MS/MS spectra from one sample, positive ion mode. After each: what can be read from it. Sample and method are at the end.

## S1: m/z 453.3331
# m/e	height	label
187.036	999	C9H8NaO3+
188.040	175
205.045	133
450.372	36
451.381	41
453.335	89	C28H46NaO3+ precursor
Annotation: Tentative composition C28H46NaO3+. Another ion of the same compound would help confirm this. RT 464 s.

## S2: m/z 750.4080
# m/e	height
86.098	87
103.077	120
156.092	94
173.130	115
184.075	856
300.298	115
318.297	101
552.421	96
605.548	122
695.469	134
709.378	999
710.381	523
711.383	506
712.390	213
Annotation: Formula: undetermined. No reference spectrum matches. RT 453 s.

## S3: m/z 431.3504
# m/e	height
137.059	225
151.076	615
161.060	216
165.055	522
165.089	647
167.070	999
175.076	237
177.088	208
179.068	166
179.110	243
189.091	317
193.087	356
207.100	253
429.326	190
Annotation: Tentative composition C28H47O3+. A better scan would help confirm this. RT 464 s.

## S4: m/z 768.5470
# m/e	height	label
120.965	118
146.983	334	C4H4O4P+
164.009	163
184.074	999	C5H15NO4P+
185.076	76
341.300	75
585.481	111
603.541	102
605.546	79	C39H73O4+
709.508	106
710.499	73
723.498	68	C41H72O8P+ (C2H7N lost)
766.544	85
768.558	78	C43H79NO8P+ precursor
Annotation: Tentative composition C43H79NO8P+. RT 477 s.

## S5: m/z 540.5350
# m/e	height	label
256.264	57	C16H34NO+
264.267	82	C18H34N+
265.263	60
270.271	69
281.293	139
282.232	99
282.279	999	C18H36NO+
283.283	236
284.292	84
285.297	69
299.301	97
300.291	223
310.316	65
540.536	101	C34H70NO3+ precursor
Annotation: Tentative composition C34H70NO3+. RT 453 s.

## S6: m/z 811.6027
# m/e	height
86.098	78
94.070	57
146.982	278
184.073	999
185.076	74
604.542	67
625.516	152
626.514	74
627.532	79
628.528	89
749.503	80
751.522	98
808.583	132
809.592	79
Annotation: Probably PC 38:4, C46H84NO8P, as [M+H]+. What was isolated is the M+1 isotope of that ion. RT 474 s.

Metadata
Source: Mus musculus
MS platform: impact
Study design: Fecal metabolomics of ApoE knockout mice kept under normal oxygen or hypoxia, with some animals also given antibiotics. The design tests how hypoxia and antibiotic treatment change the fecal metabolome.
Material: feces
Genotype: ApoE knockout
Study: ApoE-Knockout Mice Hypoxia Antibiotics
